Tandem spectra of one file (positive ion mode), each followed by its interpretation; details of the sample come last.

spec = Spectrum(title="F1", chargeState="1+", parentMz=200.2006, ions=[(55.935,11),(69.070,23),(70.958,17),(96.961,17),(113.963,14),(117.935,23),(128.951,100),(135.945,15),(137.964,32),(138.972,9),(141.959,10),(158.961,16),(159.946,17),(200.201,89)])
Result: Best ion formula, uncertain: C12H26NO+. This spectrum alone may not be enough to confirm it. Much of the strong signal is not assigned to this ion. RT 4.9 min.

spec = Spectrum(title="F2", chargeState="1+", parentMz=463.1444, ions=[(73.047,7),(97.028,100,"C5H5O2+"),(118.939,5),(151.039,13,"C8H7O3+"),(151.860,7),(181.049,8,"C9H9O4+"),(247.060,14,"C13H11O5+"),(280.745,6),(341.018,9),(398.857,6),(415.780,7)])
Result: Best ion formula, uncertain: C19H27O13+. RT 4.9 min.
Chance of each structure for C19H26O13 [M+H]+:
- COc1cc(C(=O)OC2OC(CO)C(O)C(O)C2OC2OCC(O)(CO)C2O)ccc1O: 0.20
- COc1cc(C(=O)OCC2(O)COC(OCC3OC(O)C(O)C(O)C3O)C2O)ccc1O: 0.05
- none of these: 0.75

spec = Spectrum(title="F3", chargeState="1+", parentMz=313.1428, ions=[(78.920,3),(81.003,3),(83.908,3),(86.977,5),(91.054,100,"C7H7+"),(91.901,17),(91.907,6),(100.117,2),(104.121,2),(143.861,5),(149.023,45,"C8H5O3+"),(150.812,3),(151.039,5,"C8H7O3+"),(247.065,3)])
Result: Likely Benzyl butyl phthalate, CCCCOC(=O)c1ccccc1C(=O)OCc1ccccc1 or a close isomer (C19H20O4, [M+H]+). RT 4.9 min.
Chance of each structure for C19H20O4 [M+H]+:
- Benzyl butyl phthalate, CCCCOC(=O)c1ccccc1C(=O)OCc1ccccc1: 0.28
- 1-O-benzyl 2-O-(2-methylpropyl) benzene-1,2-dicarboxylate, CC(C)COC(=O)c1ccccc1C(=O)OCc1ccccc1: 0.03
- none of these: 0.69

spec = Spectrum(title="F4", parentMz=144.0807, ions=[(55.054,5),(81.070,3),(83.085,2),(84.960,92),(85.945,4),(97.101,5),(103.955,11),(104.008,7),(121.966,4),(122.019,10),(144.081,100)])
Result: Best ion formula, uncertain: C10H10N+. This spectrum alone may not be enough to confirm it. RT 5.0 min.

spec = Spectrum(title="F5", parentMz=279.0472, ions=[(57.070,9,"C4H9+"),(129.892,3),(135.832,3),(138.966,4),(143.858,12),(149.023,100,"C8H5O3+"),(149.915,2),(150.810,12),(162.205,3),(279.047,3,"C11H12NaO7+ (precursor)")])
Result: Best ion formula, uncertain: C11H12NaO7+. This ion alone may not settle the call. RT 5.0 min.

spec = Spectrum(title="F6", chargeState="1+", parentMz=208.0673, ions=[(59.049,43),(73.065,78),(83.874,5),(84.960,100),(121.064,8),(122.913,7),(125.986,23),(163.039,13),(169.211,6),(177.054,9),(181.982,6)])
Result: Low-mass fragments fit 73.065 C4H9O+. RT 5.0 min.

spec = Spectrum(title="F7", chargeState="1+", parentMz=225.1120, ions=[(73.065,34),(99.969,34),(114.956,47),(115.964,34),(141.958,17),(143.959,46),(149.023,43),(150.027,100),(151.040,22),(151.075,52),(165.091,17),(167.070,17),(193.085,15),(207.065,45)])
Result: Best ion formula, uncertain: C12H17O4+. This spectrum alone may not be enough to confirm it. Much of the strong signal is not assigned to this ion. RT 5.0 min.

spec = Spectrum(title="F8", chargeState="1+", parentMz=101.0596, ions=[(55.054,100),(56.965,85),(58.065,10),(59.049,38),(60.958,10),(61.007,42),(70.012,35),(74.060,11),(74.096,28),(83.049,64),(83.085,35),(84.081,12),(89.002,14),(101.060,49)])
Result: Mass differences fit H2O to 83.049, C2H2O to 59.049, CH2O2 to 55.054. Low-mass fragments fit 83.049 C5H7O+, 59.049 C3H7O+, 55.054 C4H7+. RT 5.1 min.

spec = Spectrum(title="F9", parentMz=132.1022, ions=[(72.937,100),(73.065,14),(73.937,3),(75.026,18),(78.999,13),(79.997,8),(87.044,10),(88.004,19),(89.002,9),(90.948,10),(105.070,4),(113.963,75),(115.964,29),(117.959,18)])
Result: Best ion formula, uncertain: C6H14NO2+. This ion alone may not settle the call. Much of the strong signal is not assigned to this ion. RT 5.1 min.

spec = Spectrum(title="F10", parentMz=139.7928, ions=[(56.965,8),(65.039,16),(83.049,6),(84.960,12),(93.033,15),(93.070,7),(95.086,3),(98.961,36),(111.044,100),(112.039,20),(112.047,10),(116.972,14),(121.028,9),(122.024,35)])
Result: No confident match or formula. RT 5.1 min.

spec = Spectrum(title="F11", chargeState="1+", parentMz=343.1017, ions=[(81.033,6,"C5H5O+"),(85.028,4),(97.028,3),(101.022,3),(105.033,7,"C7H5O+"),(109.029,3),(155.070,10,"C8H11O3+"),(163.075,12,"C10H11O2+"),(176.828,3),(181.049,100,"C9H9O4+"),(182.053,3),(210.143,3)])
Result: Tentatively COc1cc(C(=O)OCC2OC(O)C(O)C(O)C2O)cc(OC)c1O or a related isomer (C15H20O10, [M+H-H2O]+). Class: Tannins. RT 5.1 min.
Chance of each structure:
- COc1cc(C(=O)OCC2OC(O)C(O)C(O)C2O)cc(OC)c1O as [M+H-H2O]+: 0.33
- Benzoic acid + 1O, 2MeO, O-Hex, COc1cc(C(=O)OC2OC(CO)C(O)C(O)C2O)cc(OC)c1O as [M+H-H2O]+: 0.09
- COc1cc2cc(OC)c1OC1OC(COC2=O)C(O)C(O)C1O as [M+H]+: 0.03
- none of these: 0.55

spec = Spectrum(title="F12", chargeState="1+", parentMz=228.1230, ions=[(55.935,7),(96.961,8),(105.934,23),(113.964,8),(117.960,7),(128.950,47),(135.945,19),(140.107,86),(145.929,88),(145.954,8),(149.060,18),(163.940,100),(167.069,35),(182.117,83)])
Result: C11H18NO4+; most likely C11H17NO4 as [M+H]+. No structure assigned. Much of the strong signal is not assigned to this ion. RT 5.1 min.

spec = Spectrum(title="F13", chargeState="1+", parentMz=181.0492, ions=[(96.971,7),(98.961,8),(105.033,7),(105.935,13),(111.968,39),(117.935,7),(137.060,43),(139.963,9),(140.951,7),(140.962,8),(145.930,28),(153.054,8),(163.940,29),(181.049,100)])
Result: Best ion formula, uncertain: C9H9O4+. Possibly formed in the source. RT 5.1 min.

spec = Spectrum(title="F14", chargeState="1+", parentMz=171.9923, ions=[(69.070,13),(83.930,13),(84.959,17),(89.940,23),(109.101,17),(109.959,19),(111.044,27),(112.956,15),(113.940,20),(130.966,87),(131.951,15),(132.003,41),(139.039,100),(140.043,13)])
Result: Not annotated. RT 5.2 min.

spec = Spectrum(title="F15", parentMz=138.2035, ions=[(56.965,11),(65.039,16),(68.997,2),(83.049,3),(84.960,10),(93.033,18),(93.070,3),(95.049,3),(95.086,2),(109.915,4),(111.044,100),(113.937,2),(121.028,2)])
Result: No annotation. RT 5.2 min.

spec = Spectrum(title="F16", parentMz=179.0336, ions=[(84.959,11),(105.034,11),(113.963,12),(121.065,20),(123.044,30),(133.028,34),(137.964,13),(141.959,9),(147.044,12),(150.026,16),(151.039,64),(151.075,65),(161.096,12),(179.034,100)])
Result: The ion is C9H7O4+. RT 5.2 min.

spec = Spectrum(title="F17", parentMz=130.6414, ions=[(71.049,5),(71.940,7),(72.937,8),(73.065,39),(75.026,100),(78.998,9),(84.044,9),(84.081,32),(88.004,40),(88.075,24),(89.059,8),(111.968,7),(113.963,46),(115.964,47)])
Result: Not annotated. RT 5.2 min.

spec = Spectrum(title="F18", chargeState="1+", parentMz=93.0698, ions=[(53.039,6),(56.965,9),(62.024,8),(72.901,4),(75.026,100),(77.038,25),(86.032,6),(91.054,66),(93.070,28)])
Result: The ion is C7H9+. RT 5.3 min.

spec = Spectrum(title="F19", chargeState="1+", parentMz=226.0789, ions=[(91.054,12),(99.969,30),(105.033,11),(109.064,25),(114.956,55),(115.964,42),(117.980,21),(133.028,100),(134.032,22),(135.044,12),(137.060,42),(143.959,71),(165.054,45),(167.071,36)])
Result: C11H13O5+; most likely C11H12O5 as [M+H]+. No structure assigned. What was isolated is the M+1 isotope of that ion. RT 5.3 min.

spec = Spectrum(title="F20", chargeState="1+", parentMz=114.0912, ions=[(67.054,1,"C5H7+"),(69.070,8,"C5H9+"),(72.937,6),(73.065,1,"C4H9O+"),(79.054,7,"C6H7+"),(96.080,5,"C6H10N+"),(97.065,4,"C6H9O+"),(100.134,3),(101.114,3),(102.109,3),(103.118,4),(104.143,5),(114.091,100,"C6H12NO+ (precursor)")])
Result: C6H12NO+; most likely C6H11NO as [M+H]+. No structure assigned. RT 5.3 min.
Chance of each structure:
- Caprolactam, OC1=NCCCCC1 as [M+H]+: 0.14
- Aminocaproic acid, NCCCCCC(=O)O as [M+H-H2O]+: 0.05
- none of these: 0.81

spec = Spectrum(title="F21", chargeState="1+", parentMz=73.0647, ions=[(55.054,48,"C4H7+"),(62.830,9),(70.236,9),(73.065,100,"C4H9O+ (precursor)")])
Result: The ion is C4H9O+. This scan alone may not settle the call. RT 5.4 min.
Chance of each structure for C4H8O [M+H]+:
- 2-methylpropanal, CC(C)C=O: 0.13
- Butanone, CCC(C)=O: 0.05
- Butanal, CCCC=O: 0.03
- none of these: 0.79

spec = Spectrum(title="F22", chargeState="1+", parentMz=295.0806, ions=[(58.044,5),(104.866,4),(115.039,31,"C5H7O3+"),(123.044,7,"C7H7O2+"),(129.018,22,"C5H5O4+"),(151.039,11,"C8H7O3+"),(157.049,100,"C7H9O4+"),(158.052,7),(185.013,5),(196.824,5),(287.265,6),(289.113,5)])
Result: Best ion formula, uncertain: C14H15O7+. RT 5.5 min.

spec = Spectrum(title="F23", chargeState="1+", parentMz=169.0493, ions=[(107.085,9),(107.960,8),(109.028,28,"C6H5O2+"),(111.044,9,"C6H7O2+"),(125.060,8,"C7H9O2+"),(126.031,6),(128.950,52),(137.851,7),(137.860,9),(141.054,100,"C7H9O3+"),(151.039,7,"C8H7O3+"),(162.822,6),(166.934,9),(169.049,71,"C8H9O4+ (precursor)")])
Result: C8H9O4+; most likely C8H8O4 as [M+H]+. No structure assigned. RT 5.5 min.

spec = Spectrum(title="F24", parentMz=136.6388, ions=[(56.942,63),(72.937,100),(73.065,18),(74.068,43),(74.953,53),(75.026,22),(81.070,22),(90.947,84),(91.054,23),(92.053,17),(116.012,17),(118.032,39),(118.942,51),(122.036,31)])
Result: No annotation. RT 5.5 min.

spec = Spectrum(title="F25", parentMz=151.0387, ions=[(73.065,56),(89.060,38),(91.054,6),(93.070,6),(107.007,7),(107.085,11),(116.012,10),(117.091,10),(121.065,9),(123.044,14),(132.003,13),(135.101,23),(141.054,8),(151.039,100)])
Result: The ion is C8H7O3+. This ion alone may not settle the call. Much of the strong signal is not assigned to this ion. RT 5.5 min.

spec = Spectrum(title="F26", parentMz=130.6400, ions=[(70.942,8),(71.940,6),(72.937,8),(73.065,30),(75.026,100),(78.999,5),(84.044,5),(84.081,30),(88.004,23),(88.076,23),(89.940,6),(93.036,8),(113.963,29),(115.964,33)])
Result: No confident match or formula. RT 5.5 min.

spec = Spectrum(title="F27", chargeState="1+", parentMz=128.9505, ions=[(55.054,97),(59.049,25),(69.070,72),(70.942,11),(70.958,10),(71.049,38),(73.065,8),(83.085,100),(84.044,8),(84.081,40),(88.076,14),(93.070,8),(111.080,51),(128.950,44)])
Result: No confident match or formula. RT 5.5 min.

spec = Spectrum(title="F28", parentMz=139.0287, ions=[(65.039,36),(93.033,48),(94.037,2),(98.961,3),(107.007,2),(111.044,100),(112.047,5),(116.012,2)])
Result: No annotation. RT 5.6 min.

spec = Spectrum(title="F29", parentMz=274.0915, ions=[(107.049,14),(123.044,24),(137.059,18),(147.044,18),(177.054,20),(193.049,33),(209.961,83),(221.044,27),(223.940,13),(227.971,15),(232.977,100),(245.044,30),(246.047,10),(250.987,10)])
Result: Best ion formula, uncertain: C11H16NO7+. Much of the strong signal is not assigned to this ion. RT 5.6 min.

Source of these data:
The study covers: Aspergillaceae sp., Meruliaceae sp.
Acquired on: Q Exactive Plus
Preparation in this study: Swabs extracted in ethanol, dried and reconstituted in 5% acetonitrile/water with 0.1% formic acid; wood shavings (20 mg) extracted in 50/50 methanol/water overnight; reversed-phase LC-MS/MS on Q Exactive Plus.
Material: unwetted wood shavings
Extract: 50/50 methanol/water
Study: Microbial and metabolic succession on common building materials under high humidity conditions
